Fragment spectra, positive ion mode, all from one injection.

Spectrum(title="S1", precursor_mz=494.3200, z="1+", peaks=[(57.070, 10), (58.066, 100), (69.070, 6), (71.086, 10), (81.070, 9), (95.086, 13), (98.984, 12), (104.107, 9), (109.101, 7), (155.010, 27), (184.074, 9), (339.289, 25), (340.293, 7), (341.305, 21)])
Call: Ion C24H49NO7P+, likely [M+H]+ of C24H48NO7P; structure open. Likely class: Glycerophospholipids. This scan alone may not settle the call. Elutes at 5.3 min.
Peak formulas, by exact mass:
57.070: C4H9+
58.066: C3H8N+
69.070: C5H9+
71.086: C5H11+
81.070: C6H9+
95.086: C7H11+
98.984: H4O4P+
104.107: C5H14NO+
109.101: C8H13+
155.010: C3H8O5P+
184.074: C5H15NO4P+
339.289: C21H39O3+
341.305: C21H41O3+
Candidates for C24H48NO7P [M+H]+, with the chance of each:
CCCCCCCCC=CCCCCCCCC(=O)OCC(O)COP(=O)(O)OCCNC (in silico) (15%)
none of these (85%)

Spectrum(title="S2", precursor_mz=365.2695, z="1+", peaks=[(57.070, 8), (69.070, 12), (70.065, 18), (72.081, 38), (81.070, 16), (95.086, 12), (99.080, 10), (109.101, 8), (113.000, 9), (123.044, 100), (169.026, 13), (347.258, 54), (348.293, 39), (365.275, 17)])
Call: Losses from the precursor: H2O to 347.258. By mass alone: 109.101 C8H13+, 95.086 C7H11+, 81.070 C6H9+, 72.081 C4H10N+, 70.065 C4H8N+, 69.070 C5H9+, 57.070 C4H9+. Elutes at 5.3 min.

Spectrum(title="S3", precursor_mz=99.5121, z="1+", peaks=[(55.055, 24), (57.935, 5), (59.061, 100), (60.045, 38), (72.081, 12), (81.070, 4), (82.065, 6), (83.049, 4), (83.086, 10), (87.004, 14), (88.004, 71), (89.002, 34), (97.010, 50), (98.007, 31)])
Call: No confident match or formula. Elutes at 5.4 min.

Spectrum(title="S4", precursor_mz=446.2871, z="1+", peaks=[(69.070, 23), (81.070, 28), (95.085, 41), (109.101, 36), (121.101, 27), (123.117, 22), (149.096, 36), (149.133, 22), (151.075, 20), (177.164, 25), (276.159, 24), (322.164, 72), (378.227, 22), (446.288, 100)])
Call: Ion formula probably C26H40NO5+. Elutes at 5.4 min.
Peak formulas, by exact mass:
69.070: C5H9+
81.070: C6H9+
95.085: C7H11+
109.101: C8H13+
123.117: C9H15+
149.096: C10H13O+
149.133: C11H17+
151.075: C9H11O2+
177.164: C13H21+
276.159: C16H22NO3+
322.164: C17H24NO5+
378.227: C21H32NO5+ (loss of C5H8)
446.288: precursor

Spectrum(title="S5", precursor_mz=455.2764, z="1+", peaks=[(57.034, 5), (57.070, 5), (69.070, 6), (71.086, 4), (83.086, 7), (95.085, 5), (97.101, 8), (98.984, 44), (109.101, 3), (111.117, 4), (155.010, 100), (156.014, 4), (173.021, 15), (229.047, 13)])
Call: Tentatively the lipid LPG O-15:1 (C21H43O8P, [M+H]+). Elutes at 5.4 min.
Peak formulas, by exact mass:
57.034: C3H5O+
57.070: C4H9+
69.070: C5H9+
71.086: C5H11+
83.086: C6H11+
95.085: C7H11+
97.101: C7H13+
98.984: H4O4P+
155.010: C3H8O5P+
173.021: C3H10O6P+
229.047: C6H14O7P+

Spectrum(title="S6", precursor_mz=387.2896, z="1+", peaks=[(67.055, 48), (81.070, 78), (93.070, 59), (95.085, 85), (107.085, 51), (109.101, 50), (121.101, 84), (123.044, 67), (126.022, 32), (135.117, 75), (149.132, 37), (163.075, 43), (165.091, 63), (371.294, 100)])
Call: The ion is C25H39O3+. Elutes at 5.4 min.
Peak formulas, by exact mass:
67.055: C5H7+
81.070: C6H9+
93.070: C7H9+
95.085: C7H11+
107.085: C8H11+
109.101: C8H13+
123.044: C7H7O2+
135.117: C10H15+
149.132: C11H17+
163.075: C10H11O2+
165.091: C10H13O2+

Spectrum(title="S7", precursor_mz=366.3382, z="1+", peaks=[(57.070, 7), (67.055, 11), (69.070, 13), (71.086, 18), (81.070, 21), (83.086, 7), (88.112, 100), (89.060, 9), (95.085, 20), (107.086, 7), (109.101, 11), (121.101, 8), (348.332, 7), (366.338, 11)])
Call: Ion C23H44NO2+, likely [M+H]+ of C23H43NO2; structure open. Elutes at 5.4 min.
Peak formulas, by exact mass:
57.070: C4H9+
67.055: C5H7+
69.070: C5H9+
71.086: C5H11+
81.070: C6H9+
83.086: C6H11+
88.112: C5H14N+
95.085: C7H11+
107.086: C8H11+
109.101: C8H13+
366.338: precursor
Candidates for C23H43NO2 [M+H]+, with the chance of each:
N-pentyl-11-[(2S,3R)-3-pentyloxiran-2-yl]undec-9-enamide, CCCCCNC(=O)CCCCCCCC=CCC1OC1CCCCC (23%)
none of these (77%)

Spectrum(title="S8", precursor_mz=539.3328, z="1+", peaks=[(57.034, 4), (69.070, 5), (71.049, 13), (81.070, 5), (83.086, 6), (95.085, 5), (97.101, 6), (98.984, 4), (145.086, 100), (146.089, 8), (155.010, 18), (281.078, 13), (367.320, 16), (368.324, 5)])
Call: Ion formula probably C26H52O9P+. Elutes at 5.5 min.
Peak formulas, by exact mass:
57.034: C3H5O+
69.070: C5H9+
71.049: C4H7O+
81.070: C6H9+
83.086: C6H11+
95.085: C7H11+
97.101: C7H13+
98.984: H4O4P+
145.086: C7H13O3+
155.010: C3H8O5P+
281.078: C10H18O7P+
367.320: C23H43O3+

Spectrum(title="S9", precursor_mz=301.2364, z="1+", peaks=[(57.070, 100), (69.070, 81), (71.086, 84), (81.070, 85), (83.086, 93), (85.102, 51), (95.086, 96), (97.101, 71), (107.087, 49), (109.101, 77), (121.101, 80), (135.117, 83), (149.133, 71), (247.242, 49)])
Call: Ion C17H33O4+, likely [M+H]+ of C17H32O4; structure open. This scan alone may not settle the call. Elutes at 5.5 min.
Peak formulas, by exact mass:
57.070: C4H9+
69.070: C5H9+
71.086: C5H11+
81.070: C6H9+
83.086: C6H11+
85.102: C6H13+
95.086: C7H11+
97.101: C7H13+
107.087: C8H11+
109.101: C8H13+
135.117: C10H15+
149.133: C11H17+

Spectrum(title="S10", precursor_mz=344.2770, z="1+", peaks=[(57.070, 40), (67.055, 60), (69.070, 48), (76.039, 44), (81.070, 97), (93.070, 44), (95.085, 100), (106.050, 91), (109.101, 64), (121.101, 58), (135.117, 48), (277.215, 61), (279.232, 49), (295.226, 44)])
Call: Ion formula probably C19H38NO4+. Elutes at 5.5 min.
Peak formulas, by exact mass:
57.070: C4H9+
67.055: C5H7+
69.070: C5H9+
76.039: C2H6NO2+
81.070: C6H9+
93.070: C7H9+
95.085: C7H11+
106.050: C3H8NO3+
109.101: C8H13+
135.117: C10H15+
277.215: C18H29O2+ (loss of CH9NO2)
279.232: C18H31O2+ (loss of CH7NO2)
295.226: C18H31O3+ (loss of CH7NO)

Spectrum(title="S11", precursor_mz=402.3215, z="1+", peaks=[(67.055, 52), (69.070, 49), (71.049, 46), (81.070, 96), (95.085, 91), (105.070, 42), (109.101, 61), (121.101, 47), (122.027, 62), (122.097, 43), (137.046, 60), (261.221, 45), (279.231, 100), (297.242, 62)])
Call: By mass alone: 122.097 C8H12N+, 109.101 C8H13+, 105.070 C8H9+, 95.085 C7H11+, 81.070 C6H9+, 69.070 C5H9+, 67.055 C5H7+. Ranked ion formulas (unconfirmed): C22H44NO5+ (score 0.31, explains 79%). Elutes at 5.5 min.

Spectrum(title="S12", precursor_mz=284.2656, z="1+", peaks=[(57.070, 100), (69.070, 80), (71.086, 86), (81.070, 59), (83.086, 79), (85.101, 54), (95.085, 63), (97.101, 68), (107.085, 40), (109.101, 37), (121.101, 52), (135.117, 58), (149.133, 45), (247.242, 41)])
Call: By mass alone: 83.086 C6H11+, 81.070 C6H9+, 71.086 C5H11+, 69.070 C5H9+, 57.070 C4H9+. Elutes at 5.5 min.

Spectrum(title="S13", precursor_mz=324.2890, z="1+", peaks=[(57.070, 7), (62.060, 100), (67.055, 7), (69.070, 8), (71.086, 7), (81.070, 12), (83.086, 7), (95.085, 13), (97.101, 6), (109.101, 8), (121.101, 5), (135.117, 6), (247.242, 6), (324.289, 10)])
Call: Tentatively the lipid NAE 18:2 (C20H37NO2, [M+H]+). Elutes at 5.5 min.
Peak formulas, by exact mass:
57.070: C4H9+
62.060: C2H8NO+
67.055: C5H7+
69.070: C5H9+
71.086: C5H11+
81.070: C6H9+
83.086: C6H11+
95.085: C7H11+
97.101: C7H13+
109.101: C8H13+
135.117: C10H15+
247.242: C18H31+ (loss of C2H7NO2)
324.289: precursor

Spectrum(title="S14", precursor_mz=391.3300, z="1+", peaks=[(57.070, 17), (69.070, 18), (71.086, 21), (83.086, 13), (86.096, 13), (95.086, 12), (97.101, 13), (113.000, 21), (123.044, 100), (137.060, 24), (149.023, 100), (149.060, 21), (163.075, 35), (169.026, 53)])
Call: Ion formula probably C24H43N2O2+. Another ion of the same compound would help confirm this. Elutes at 5.6 min.
Peak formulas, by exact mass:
57.070: C4H9+
69.070: C5H9+
71.086: C5H11+
83.086: C6H11+
86.096: C5H12N+
95.086: C7H11+
97.101: C7H13+
123.044: C7H7O2+
137.060: C8H9O2+
149.060: C9H9O2+
163.075: C10H11O2+

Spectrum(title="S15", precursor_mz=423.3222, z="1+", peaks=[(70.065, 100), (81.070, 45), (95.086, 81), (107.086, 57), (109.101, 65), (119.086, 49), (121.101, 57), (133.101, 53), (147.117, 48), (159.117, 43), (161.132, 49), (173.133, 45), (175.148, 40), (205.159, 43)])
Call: By mass alone: 173.133 C13H17+, 161.132 C12H17+, 159.117 C12H15+, 147.117 C11H15+, 133.101 C10H13+, 119.086 C9H11+, 109.101 C8H13+, 107.086 C8H11+, 95.086 C7H11+, 81.070 C6H9+, 70.065 C4H8N+. Ranked ion formulas (unconfirmed): C24H43N2O4+ (score 0.37, explains 100%). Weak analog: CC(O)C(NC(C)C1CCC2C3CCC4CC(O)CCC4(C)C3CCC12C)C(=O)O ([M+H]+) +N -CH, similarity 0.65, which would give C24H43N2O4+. Elutes at 5.6 min.

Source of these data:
Species: Mus musculus
Instrument: Q Exactive
Run details: health: healthy; medium: high-fat diet; time: age 10 weeks; material: feces; method: RPLC positive mode Q Exactive; treatment: air (control); genotype: Ldlr knockout
Study: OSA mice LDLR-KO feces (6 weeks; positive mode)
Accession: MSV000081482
